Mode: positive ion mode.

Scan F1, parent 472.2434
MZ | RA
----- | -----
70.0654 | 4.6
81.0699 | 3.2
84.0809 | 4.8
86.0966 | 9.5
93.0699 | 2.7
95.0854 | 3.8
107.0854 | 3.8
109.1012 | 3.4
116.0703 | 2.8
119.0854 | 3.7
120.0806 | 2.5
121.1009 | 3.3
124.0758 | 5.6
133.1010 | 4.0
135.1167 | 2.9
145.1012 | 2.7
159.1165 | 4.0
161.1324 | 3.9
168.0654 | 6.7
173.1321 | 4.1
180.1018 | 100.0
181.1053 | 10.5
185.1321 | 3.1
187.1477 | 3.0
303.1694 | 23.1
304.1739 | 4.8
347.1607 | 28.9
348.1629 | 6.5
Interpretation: By mass alone: 86.0966 C5H12N+. Candidate ion formulas, none certain: C25H34N3O6+ (96% of fragment height). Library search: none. RT 3.2 min.

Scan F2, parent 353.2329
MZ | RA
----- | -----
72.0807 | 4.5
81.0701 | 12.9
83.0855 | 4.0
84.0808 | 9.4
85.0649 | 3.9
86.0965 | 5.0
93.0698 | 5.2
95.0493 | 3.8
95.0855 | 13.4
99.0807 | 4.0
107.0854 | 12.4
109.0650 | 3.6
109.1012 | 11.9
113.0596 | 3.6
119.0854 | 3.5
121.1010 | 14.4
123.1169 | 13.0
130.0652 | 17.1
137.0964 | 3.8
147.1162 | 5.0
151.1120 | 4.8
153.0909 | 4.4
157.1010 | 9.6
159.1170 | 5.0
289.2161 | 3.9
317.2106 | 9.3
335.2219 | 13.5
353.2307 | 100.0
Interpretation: Losses from the precursor: H2O to 335.2219. Candidate ion formulas, none certain: C21H29N4O+ (95% of fragment height). If right, neutral C21H28N4O, [M+H]+. Under C21H29N4O+: peaks explained: 335.2219 C21H27N4+, 159.1170 C12H15+, 157.1010 C12H13+, 151.1120 C10H15O+, 147.1162 C11H15+, 137.0964 C9H13O+, 130.0652 C9H8N+, 123.1169 C9H15+, 121.1010 C9H13+, 119.0854 C9H11+, 109.1012 C8H13+, 109.0650 C7H9O+, 107.0854 C8H11+, 99.0807 C6H11O+, 95.0855 C7H11+, 95.0493 C6H7O+, 93.0698 C7H9+, 86.0965 C5H12N+, 85.0649 C5H9O+, 84.0808 C5H10N+, 83.0855 C6H11+, 81.0701 C6H9+, 72.0807 C4H10N+. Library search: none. RT 3.2 min.

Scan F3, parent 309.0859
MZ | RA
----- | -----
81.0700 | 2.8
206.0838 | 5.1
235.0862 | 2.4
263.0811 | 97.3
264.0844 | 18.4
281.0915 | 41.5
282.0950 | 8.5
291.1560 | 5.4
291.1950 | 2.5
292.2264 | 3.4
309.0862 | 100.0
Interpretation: [M+H]+ of C17H12N2O4, probably Flazin, O=C(O)c1cc2c([nH]c3ccccc32)c(-c2ccc(CO)o2)n1. Class: Harmala alkaloids. Confidence 0.79. RT 3.2 min.
Chance of each structure for C17H12N2O4 [M+H]+: Flazin, O=C(O)c1cc2c([nH]c3ccccc32)c(-c2ccc(CO)o2)n1, p=0.79; not listed, p=0.21
Fragment ions: 263.0811 C16H11N2O2+ loss of CH2O2; 281.0915 C16H13N2O3+ loss of CO; 309.0862 precursor

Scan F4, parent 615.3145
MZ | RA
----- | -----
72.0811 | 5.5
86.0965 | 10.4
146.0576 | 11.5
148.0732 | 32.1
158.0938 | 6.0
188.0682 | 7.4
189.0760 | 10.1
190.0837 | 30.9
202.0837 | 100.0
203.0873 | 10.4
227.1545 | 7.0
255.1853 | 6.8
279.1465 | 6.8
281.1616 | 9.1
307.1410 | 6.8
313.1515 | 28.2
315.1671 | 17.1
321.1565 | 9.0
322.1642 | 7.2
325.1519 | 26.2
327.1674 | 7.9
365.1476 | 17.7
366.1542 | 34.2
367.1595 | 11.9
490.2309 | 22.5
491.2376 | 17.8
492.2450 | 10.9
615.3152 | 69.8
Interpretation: [M+Na]+ of C33H44N4O6; best candidate, uncertain: Urobilinogen, CCC1=C(C)C(Cc2[nH]c(Cc3[nH]c(CC4NC(=O)C(C)=C4CC)c(C)c3CCC(=O)O)c(CCC(=O)O)c2C)NC1=O. Class: Tetrapyrroles and derivatives. Confidence 0.64. RT 3.2 min.
Chance of each structure for C33H44N4O6 [M+Na]+: Urobilinogen, CCC1=C(C)C(Cc2[nH]c(Cc3[nH]c(CC4NC(=O)C(C)=C4CC)c(C)c3CCC(=O)O)c(CCC(=O)O)c2C)NC1=O, p=0.64; CCC1=C(C)C(Cc2[nH]c(Cc3[nH]c(CC4NC(=O)C(CC)=C4C)c(C)c3CCC(=O)O)c(CCC(=O)O)c2C)NC1=O, p=0.04; not listed, p=0.32
Fragment ions: 72.0811 C4H10N+; 86.0965 C5H12N+; 146.0576 C7H9NNaO+; 148.0732 C7H11NNaO+; 158.0938 C9H13NNa+; 188.0682 C9H11NNaO2+; 190.0837 C9H13NNaO2+; 227.1545 C15H19N2+; 255.1853 C17H23N2+; 491.2376 C28H36NaO6+ loss of C5H8N4; 492.2450 C26H35N3NaO5+ loss of C7H9NO; 615.3152 precursor

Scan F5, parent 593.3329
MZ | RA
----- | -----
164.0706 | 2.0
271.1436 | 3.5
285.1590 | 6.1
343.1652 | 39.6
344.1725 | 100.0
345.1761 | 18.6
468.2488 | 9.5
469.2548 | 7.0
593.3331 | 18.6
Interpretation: C33H45N4O6+; most likely C33H44N4O6 as [M+H]+. No structure assigned. Class: Tetrapyrroles and derivatives. Confidence 0.74. RT 3.2 min.
Chance of each structure for C33H44N4O6 [M+H]+: CCC1=C(C)C(Cc2[nH]c(C=C3N=C(CC4NC(=O)C(C)C4CC)C(C)=C3CCC(=O)O)c(CCC(=O)O)c2C)NC1=O (in silico), p=0.16; not listed, p=0.84
Fragment ions: 285.1590 C17H21N2O2+; 343.1652 C19H23N2O4+; 344.1725 C19H24N2O4+•; 468.2488 C26H34N3O5+ loss of C7H11NO; 469.2548 C28H37O6+ loss of C5H8N4; 593.3331 precursor

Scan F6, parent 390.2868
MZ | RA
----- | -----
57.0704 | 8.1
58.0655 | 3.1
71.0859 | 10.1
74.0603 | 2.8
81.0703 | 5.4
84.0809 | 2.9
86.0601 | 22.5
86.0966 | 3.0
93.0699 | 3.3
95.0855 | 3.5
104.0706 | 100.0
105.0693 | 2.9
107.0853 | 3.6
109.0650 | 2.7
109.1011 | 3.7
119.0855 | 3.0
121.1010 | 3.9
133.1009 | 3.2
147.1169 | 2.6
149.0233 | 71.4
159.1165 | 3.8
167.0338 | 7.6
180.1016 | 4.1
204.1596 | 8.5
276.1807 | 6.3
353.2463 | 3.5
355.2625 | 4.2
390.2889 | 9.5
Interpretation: Ion formula probably C20H40NO6+. The call may need more than this one scan. Confidence 0.58. RT 3.2 min.
Fragment ions: 57.0704 C4H9+; 71.0859 C5H11+; 81.0703 C6H9+; 149.0233 C8H5O3+; 167.0338 C8H7O4+; 180.1016 C10H14NO2+; 204.1596 C10H22NO3+ loss of C10H18O3; 276.1807 C13H26NO5+ loss of C7H14O; 390.2889 precursor

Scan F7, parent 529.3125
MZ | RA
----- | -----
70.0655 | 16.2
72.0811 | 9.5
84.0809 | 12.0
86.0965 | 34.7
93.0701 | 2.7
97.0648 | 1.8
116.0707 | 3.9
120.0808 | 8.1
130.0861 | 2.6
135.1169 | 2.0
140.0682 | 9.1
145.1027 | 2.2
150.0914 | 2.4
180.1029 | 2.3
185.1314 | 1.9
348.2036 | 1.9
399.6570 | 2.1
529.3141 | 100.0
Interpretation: By mass alone: 135.1169 C10H15+, 116.0707 C5H10NO2+, 93.0701 C7H9+, 86.0965 C5H12N+, 84.0809 C5H10N+, 72.0811 C4H10N+, 70.0655 C4H8N+. Possible markers: 86.0965 (leucine or isoleucine immonium), 84.0809 (lysine or pipecolate immonium), 70.0655 (proline immonium). No formula scored well. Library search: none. RT 3.3 min.

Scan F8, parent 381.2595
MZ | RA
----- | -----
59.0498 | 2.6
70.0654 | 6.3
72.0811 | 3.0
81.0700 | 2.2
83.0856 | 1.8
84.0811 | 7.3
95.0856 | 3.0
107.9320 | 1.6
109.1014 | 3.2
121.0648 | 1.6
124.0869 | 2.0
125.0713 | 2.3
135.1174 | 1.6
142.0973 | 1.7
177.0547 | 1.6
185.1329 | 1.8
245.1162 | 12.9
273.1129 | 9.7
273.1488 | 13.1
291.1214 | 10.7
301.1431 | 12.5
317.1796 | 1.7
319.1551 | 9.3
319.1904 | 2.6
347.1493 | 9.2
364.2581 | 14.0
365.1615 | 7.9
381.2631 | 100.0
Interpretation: By mass alone: 135.1174 C10H15+, 109.1014 C8H13+, 95.0856 C7H11+, 84.0811 C5H10N+, 83.0856 C6H11+, 81.0700 C6H9+, 72.0811 C4H10N+, 70.0654 C4H8N+, 59.0498 C3H7O+. Possible markers: 84.0811 (lysine or pipecolate immonium), 70.0654 (proline immonium). No formula scored well. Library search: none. RT 3.3 min.

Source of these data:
Organism: Mus musculus
Instrument: Q Exactive
Material: feces
Method: C18 UHPLC, Q Exactive, positive mode
Strain: C57BL/6N
Dataset: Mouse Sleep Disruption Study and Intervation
